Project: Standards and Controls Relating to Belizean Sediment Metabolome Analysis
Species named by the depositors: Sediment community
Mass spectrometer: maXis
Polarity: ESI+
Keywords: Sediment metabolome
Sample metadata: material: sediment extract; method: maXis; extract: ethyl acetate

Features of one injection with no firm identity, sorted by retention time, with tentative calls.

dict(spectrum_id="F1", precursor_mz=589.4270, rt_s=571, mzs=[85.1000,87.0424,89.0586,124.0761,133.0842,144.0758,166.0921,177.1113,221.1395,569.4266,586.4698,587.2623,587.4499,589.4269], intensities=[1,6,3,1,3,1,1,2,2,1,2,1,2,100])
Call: Tentative composition C30H62NaO9+. Another ion of the same compound would help confirm this.

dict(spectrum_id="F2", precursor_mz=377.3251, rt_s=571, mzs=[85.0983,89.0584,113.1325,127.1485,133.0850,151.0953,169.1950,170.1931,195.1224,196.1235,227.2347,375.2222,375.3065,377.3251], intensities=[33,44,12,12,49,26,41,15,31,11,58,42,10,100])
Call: Ion C21H45O5+, likely [M+H]+ of C21H44O5; structure open.

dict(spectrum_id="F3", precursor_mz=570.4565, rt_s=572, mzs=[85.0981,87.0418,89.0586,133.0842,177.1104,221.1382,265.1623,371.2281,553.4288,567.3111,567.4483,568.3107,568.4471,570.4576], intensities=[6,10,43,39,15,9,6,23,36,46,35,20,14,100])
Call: Losses from the precursor: NH3 to 553.4288. Small ions: 89.0586 C4H9O2+. No formula scored well. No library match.

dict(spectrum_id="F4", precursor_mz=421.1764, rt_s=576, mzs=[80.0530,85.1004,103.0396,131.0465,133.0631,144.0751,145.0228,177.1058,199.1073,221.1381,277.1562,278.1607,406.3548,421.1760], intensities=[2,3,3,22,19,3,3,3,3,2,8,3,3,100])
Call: Small ions: 144.0751 C5H10N3O2+, 85.1004 C6H13+. No formula scored well. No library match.

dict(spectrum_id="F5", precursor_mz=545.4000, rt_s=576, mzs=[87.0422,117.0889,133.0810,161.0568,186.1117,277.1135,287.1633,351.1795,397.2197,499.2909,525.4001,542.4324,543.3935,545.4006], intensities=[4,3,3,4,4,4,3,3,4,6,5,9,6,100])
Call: Tentative composition C28H58NaO8+. Another ion of the same compound would help confirm this.

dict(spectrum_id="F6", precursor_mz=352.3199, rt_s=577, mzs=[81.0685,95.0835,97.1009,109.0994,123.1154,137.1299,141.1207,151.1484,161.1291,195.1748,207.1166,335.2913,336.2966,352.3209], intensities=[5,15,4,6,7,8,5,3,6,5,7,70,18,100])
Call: Losses from the precursor: NH3 to 335.2913. Formula candidates: C22H42NO2+ (score 0.76, explains 28%). Top candidate: [M+H]+ of C22H41NO2. If C22H42NO2+: assigned ions: 335.2913 C22H39O2+, 123.1154 C9H15+, 97.1009 C7H13+, 81.0685 C6H9+. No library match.

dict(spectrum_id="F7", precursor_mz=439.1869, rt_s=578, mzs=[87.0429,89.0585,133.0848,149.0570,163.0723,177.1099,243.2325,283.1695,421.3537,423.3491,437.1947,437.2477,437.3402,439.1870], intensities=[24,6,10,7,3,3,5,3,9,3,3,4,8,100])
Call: Small ions: 133.0848 C6H13O3+, 89.0585 C4H9O2+, 87.0429 C4H7O2+. No formula scored well. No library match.

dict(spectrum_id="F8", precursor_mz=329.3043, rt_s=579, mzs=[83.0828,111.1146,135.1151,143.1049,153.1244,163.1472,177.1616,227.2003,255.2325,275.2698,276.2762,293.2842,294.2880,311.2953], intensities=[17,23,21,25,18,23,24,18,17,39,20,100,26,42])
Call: Tentative composition C20H41O3+.

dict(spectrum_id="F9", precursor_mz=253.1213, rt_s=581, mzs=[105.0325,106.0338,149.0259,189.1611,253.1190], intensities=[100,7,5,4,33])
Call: Formula candidates: C17H17O2+ (score 0.28, explains 31%); C9H21N2O4S+ (score 0.18, explains 40%). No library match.

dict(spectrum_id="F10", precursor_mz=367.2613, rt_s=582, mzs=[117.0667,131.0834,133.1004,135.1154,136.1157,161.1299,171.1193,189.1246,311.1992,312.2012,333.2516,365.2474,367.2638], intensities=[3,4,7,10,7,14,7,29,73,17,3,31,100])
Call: Small ions: 135.1154 C10H15+, 133.1004 C10H13+. No formula scored well. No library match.

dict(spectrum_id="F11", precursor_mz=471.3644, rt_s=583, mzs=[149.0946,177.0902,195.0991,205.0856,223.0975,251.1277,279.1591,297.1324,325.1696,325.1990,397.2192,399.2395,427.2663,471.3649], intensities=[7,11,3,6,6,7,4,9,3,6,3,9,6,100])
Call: No formula scored well. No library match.

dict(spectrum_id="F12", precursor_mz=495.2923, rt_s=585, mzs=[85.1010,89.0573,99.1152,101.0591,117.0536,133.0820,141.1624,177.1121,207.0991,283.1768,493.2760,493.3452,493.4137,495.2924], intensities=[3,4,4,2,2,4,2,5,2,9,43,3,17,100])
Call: Small ions: 141.1624 C10H21+, 117.0536 C5H9O3+, 85.1010 C6H13+. No formula scored well. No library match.

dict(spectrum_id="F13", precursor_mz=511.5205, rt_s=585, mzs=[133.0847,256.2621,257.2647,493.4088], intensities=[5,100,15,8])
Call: The ion at 256.2621 would be the monomer if this is a proton-bound dimer. Formula candidates: C32H67N2O2+ (score 0.11, explains 31%). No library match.

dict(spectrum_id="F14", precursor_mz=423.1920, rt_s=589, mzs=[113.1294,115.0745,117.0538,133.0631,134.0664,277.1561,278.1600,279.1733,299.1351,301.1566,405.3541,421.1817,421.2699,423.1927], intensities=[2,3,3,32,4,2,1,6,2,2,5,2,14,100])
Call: Small ions: 117.0538 C5H9O3+, 115.0745 C6H11O2+. No formula scored well. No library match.

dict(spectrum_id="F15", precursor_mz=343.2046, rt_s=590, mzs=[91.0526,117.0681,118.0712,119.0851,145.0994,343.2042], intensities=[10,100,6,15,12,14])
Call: Small ions: 145.0994 C11H13+, 119.0851 C9H11+. No formula scored well. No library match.

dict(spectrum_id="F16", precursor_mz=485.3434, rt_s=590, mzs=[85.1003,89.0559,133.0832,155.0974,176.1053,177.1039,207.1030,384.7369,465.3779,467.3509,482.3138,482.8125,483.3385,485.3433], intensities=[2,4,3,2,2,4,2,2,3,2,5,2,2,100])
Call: Small ions: 85.1003 C6H13+. No formula scored well. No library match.

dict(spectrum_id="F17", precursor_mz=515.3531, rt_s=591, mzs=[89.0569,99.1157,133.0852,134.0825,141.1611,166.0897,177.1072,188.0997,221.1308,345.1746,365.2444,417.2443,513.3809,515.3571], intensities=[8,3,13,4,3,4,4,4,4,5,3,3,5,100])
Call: Small ions: 133.0852 C6H13O3+, 99.1157 C7H15+. No formula scored well. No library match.

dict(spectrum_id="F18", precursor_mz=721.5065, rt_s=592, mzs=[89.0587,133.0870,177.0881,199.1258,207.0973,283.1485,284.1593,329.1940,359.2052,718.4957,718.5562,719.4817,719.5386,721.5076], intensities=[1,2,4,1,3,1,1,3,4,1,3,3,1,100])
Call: Small ions: 89.0587 C4H9O2+. No formula scored well. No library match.

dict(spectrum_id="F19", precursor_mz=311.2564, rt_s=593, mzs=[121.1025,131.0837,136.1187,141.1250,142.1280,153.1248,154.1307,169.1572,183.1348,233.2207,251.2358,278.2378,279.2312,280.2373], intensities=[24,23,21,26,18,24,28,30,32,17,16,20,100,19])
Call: Tentative composition C19H35O3+.

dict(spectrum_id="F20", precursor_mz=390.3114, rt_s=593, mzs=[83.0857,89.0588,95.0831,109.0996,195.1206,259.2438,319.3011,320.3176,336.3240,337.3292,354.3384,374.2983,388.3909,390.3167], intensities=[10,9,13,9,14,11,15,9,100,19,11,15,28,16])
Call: Small ions: 89.0588 C4H9O2+. No formula scored well. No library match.

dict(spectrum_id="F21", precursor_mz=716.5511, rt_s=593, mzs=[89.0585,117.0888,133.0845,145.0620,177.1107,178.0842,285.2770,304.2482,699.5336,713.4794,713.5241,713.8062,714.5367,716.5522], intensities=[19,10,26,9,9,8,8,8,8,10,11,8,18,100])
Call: Small ions: 89.0585 C4H9O2+. No formula scored well. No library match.

dict(spectrum_id="F22", precursor_mz=611.4719, rt_s=593, mzs=[85.0998,89.0583,99.1168,133.0837,177.1100,227.2364,228.2435,285.2777,327.2012,367.2296,385.2391,425.2726,609.3459,611.4714], intensities=[55,93,22,79,45,100,32,62,45,48,68,45,26,78], annotation=["C6H13+","C4H9O2+","C7H15+","","C8H17O4+","","","C18H37O2+","","C17H35O8+","C17H37O9+","C20H41O9+ loss of C12H26O","","precursor"])
Call: Ion C32H67O10+, likely [M+H]+ of C32H66O10; structure open. Class: Organooxygen compounds. Confidence 0.77.
Possible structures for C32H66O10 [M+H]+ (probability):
  CCCCCCCCCCCCCCOCCOCCOCCOCCOCCOCCOCCOCCOCCO: 0.30
  CCCCCCCCCCCCOCCCCOCCOCCOCCOCCOCCOCCOCCOCCO: 0.06
  CCCCCCCCOCCOCCOCCOCCOCCOCCOCCOCCOCCOCCCCCC: 0.05
  CC(C)(C)OCCCCCCCCCCCCOCCOCCOCCOCCOCCOCCOCCOCCO: 0.04
  not listed: 0.55

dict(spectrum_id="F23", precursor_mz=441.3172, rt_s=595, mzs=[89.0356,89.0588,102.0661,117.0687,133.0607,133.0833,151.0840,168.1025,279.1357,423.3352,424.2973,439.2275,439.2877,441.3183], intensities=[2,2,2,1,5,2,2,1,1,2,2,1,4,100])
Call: Small ions: 117.0687 C9H9+, 89.0588 C4H9O2+. No formula scored well. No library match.

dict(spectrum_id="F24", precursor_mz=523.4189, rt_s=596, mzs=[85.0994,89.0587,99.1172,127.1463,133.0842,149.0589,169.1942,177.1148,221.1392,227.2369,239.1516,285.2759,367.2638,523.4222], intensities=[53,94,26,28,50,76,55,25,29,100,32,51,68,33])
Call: The ion is C28H59O8+.

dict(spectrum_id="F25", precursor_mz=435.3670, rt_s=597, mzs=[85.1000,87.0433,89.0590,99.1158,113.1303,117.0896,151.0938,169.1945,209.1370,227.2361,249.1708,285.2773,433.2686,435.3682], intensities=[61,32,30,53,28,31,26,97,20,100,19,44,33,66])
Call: Formula candidates: C24H51O6+ (score 0.60, explains 67%). Top candidate: [M+H]+ of C24H50O6. If C24H51O6+: fragment formulas: 285.2773 C18H37O2+, 227.2361 C15H31O+, 209.1370 C9H21O5+, 169.1945 C12H25+, 117.0896 C6H13O2+, 99.1158 C7H15+, 87.0433 C4H7O2+, 85.1000 C6H13+. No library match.

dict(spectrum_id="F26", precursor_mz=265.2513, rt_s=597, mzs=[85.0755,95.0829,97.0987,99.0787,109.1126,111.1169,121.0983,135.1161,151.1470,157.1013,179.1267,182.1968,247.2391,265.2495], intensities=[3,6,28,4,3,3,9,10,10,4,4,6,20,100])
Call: The ion is C18H33O+.

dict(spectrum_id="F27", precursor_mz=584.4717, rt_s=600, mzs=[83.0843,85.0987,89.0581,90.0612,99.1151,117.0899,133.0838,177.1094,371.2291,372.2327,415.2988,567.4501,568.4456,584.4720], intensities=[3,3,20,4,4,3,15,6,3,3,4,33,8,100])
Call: Tentative composition C30H66NO9+. This scan alone may not settle the call.

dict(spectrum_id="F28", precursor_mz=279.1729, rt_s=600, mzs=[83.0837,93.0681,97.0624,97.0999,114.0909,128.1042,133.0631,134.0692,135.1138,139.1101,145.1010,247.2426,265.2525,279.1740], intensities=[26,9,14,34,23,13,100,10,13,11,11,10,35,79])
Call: Small ions: 114.0909 C6H12NO+, 97.0999 C7H13+. No formula scored well. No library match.

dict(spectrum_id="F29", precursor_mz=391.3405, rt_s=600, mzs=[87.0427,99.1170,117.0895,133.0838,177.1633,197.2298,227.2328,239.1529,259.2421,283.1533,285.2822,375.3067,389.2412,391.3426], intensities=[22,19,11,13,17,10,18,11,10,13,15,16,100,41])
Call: The ion is C22H47O5+. This scan alone may not settle the call.
